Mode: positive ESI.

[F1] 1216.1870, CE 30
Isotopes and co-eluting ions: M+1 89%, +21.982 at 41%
236.0366:15 250.2527:100[C17H32N+] 251.2559:24 288.7552:16 591.5736:18 897.1719:17
Result: Likely the lipid Cer 39:1;O2 (C39H77NO3, [2M+H]+). This ion alone may not settle the call. Confidence 0.76. Eluted at 17.8 min.

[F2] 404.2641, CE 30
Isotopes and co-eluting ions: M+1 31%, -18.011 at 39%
59.0606:35 66.0777:28 74.0962:31[C4H12N+] 88.1119:100[C5H14N+] 150.9870:25[C3H3O7+] 259.8112:28 289.9182:32
Result: Best ion formula, uncertain: C20H38NO7+. This ion alone may not settle the call. Confidence 0.58. Eluted at 17.8 min.

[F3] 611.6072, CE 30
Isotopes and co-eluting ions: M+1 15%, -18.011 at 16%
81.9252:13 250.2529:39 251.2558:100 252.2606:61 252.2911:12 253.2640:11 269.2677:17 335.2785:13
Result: Best ion formula, uncertain: C38H79N2O3+. Some main peaks are unassigned, so the spectrum may be mixed. Eluted at 17.8 min.

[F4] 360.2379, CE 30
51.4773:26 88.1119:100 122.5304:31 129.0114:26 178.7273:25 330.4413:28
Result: Best ion formula, uncertain: C18H34NO6+. This scan alone may not settle the call. Some main peaks are unassigned, so the spectrum may be mixed. The spectrum may be mixed. Eluted at 17.8 min.

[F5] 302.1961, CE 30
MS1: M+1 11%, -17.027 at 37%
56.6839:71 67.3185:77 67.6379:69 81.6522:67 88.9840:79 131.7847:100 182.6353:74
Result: Best ion formula, uncertain: C15H28NO5+. This scan alone may not settle the call. Some main peaks are unassigned, so the spectrum may be mixed. Eluted at 17.8 min.

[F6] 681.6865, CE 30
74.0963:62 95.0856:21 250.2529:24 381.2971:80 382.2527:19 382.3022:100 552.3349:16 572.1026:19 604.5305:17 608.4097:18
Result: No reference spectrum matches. No confident formula. Fragments with one fitting formula: 95.0856 C7H11+, 74.0963 C4H12N+. The spectrum may be mixed. Eluted at 17.8 min.

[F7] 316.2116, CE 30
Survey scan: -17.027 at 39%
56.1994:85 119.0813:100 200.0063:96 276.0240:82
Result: Best ion formula, uncertain: C16H30NO5+. This scan alone may not settle the call. Some main peaks are unassigned, so the spectrum may be mixed. Eluted at 17.8 min.

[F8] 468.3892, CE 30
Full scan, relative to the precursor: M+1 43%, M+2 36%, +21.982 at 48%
88.1120:64 89.0597:89 97.0174:31 133.0859:100 142.0481:27 177.1124:62 268.1227:30 283.1754:51[C12H27O7+] 292.8100:34
Result: Best ion formula, uncertain: C24H54NO7+. Likely class: Organooxygen compounds. Confidence 0.77. Eluted at 17.8 min.

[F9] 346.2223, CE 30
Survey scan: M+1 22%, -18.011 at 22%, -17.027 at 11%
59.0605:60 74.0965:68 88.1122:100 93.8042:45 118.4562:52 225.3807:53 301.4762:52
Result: Composition C17H32NO6+; not identified further. This scan alone may not settle the call. Some main peaks are unassigned, so the spectrum may be mixed. Eluted at 17.8 min.

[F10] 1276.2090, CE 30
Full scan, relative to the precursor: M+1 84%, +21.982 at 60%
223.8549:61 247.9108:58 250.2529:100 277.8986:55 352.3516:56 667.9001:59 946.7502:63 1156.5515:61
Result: Best ion formula, uncertain: C80H159N2O8+. This ion alone may not settle the call. Some main peaks are unassigned, so the spectrum may be mixed. Eluted at 17.8 min.

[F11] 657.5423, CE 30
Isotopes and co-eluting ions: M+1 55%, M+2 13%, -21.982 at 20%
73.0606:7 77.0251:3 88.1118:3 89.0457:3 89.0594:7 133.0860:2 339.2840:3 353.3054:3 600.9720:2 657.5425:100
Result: Composition C40H74NaO5+; not identified further. This ion alone may not settle the call. Eluted at 17.8 min.

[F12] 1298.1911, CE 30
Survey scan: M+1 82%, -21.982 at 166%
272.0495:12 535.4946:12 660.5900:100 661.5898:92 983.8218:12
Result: Composition C80H158N2NaO8+; not identified further. This ion alone may not settle the call. Some main peaks are unassigned, so the spectrum may be mixed. Eluted at 17.8 min.

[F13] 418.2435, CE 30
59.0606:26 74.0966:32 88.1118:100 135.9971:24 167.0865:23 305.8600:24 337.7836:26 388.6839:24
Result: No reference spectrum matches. No confident formula. Fragments with one fitting formula: 88.1118 C5H14N+, 74.0966 C4H12N+, 59.0606 C2H7N2+. The spectrum may be mixed. Eluted at 17.8 min.

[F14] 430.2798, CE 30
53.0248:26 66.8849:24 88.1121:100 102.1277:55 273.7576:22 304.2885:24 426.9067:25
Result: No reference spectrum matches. No confident formula. Fragments with one fitting formula: 102.1277 C6H16N+, 88.1121 C5H14N+. The spectrum may be mixed. Eluted at 17.8 min.

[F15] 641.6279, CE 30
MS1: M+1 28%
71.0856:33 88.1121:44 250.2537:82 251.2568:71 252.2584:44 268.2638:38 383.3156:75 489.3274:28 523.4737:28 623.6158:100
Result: Best ion formula, uncertain: C40H82NO4+. What was isolated is the M+1 isotope of that ion. Eluted at 17.8 min.

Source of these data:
Sample origin: Caenorhabditis elegans
Instrument: Thermo Orbitrap ID-X Tribrid
Genotype: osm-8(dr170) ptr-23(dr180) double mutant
Method: positive mode lipidomics, C18
Time: day 1 adult
Material: whole worms (day 1 adults)
Medium: NGM plates with OP50, 51 mM NaCl
Run details: sample source: C.Elegans tissue
Project: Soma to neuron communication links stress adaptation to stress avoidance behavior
